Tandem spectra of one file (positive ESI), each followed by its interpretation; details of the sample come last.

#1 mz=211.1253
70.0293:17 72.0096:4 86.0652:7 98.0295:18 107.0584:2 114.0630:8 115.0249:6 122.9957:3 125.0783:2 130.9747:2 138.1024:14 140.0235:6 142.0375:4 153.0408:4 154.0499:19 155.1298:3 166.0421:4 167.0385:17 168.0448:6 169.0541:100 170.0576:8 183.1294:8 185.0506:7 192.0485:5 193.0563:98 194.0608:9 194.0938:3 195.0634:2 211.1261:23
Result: Formula: undetermined. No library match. Elutes at 4.0 min.

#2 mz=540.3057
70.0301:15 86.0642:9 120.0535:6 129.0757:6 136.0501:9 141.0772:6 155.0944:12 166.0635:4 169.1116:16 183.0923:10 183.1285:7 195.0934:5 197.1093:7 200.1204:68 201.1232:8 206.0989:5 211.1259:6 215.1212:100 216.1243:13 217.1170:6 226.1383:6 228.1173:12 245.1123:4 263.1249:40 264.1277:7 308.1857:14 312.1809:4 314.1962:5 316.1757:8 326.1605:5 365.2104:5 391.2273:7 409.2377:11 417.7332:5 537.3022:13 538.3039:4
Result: By mass alone: 141.0772 C5H9N4O+, 136.0501 C6H6N3O+. Formula: undetermined. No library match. Elutes at 3.0 min.

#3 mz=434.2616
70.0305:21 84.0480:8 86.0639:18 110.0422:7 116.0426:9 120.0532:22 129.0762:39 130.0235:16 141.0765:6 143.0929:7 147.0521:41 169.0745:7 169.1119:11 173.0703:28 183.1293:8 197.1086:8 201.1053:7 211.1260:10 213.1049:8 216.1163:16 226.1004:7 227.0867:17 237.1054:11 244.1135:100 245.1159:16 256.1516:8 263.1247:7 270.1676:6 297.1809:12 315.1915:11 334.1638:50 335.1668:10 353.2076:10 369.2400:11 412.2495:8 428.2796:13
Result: By mass alone: 143.0929 C5H11N4O+, 141.0765 C5H9N4O+. Formula: undetermined. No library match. Elutes at 2.7 min.

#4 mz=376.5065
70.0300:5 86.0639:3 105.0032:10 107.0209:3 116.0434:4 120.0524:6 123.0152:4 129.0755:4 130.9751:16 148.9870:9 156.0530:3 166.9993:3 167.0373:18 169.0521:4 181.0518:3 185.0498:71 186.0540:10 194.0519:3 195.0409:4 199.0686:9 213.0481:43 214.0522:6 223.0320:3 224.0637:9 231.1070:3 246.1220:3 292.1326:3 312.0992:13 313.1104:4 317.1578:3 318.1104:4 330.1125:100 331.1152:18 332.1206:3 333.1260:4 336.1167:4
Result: Reads as inorganic or metal-containing ion. A better scan would help confirm this. Elutes at 4.1 min.

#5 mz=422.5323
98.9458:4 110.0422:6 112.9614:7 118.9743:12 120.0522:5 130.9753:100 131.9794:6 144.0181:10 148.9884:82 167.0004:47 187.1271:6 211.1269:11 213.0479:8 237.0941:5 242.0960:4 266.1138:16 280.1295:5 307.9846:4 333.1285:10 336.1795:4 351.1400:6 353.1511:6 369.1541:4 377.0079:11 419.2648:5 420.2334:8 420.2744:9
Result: Reads as inorganic or metal-containing ion. A better scan would help confirm this. Elutes at 4.1 min.

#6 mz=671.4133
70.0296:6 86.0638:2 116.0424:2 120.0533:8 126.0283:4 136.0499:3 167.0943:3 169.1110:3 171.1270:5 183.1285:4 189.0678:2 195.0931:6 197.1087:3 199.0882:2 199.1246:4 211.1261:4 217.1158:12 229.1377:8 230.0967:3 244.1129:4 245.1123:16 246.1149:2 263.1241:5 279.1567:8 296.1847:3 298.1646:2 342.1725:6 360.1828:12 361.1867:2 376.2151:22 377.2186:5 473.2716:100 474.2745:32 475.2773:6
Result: Best ion formula, uncertain: C35H55N6O7+. This spectrum alone may not be enough to confirm it. Elutes at 3.5 min.
Peak formulas, by exact mass: 70.0296 = C3H4NO+; 263.1241 = C10H19N2O6+; 279.1567 = C12H19N6O2+; 360.1828 = C21H22N5O+; 376.2151 = C24H28N2O2+•; 473.2716 = C20H37N6O7+

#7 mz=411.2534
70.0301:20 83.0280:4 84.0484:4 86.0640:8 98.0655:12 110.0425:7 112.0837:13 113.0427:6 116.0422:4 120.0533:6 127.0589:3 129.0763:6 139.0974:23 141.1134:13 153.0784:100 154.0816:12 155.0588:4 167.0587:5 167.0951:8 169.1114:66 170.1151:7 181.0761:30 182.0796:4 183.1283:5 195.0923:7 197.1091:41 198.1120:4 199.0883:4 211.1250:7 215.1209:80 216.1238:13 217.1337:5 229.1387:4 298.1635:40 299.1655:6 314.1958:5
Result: By mass alone: 141.1134 C6H13N4+, 139.0974 C6H11N4+. Formula: undetermined. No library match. Elutes at 2.8 min.

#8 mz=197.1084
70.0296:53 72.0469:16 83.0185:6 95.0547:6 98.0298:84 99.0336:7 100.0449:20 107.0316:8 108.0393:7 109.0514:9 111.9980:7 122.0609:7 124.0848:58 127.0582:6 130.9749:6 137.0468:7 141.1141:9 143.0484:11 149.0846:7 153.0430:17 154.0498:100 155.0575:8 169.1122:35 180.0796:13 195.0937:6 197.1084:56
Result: Mass differences fit CO to 169.1122. Formula: undetermined. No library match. Elutes at 4.1 min.

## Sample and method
Organism or sample type: Staphylococcus sp.
Mass spectrometer: impact HD
Medium: TSB
Extract: SPE HLB, 100% MeOH elution
Setting: human skin isolate
Material: culture extract of skin isolate
Dataset: Human Skin Microbiome Isolates
Tags: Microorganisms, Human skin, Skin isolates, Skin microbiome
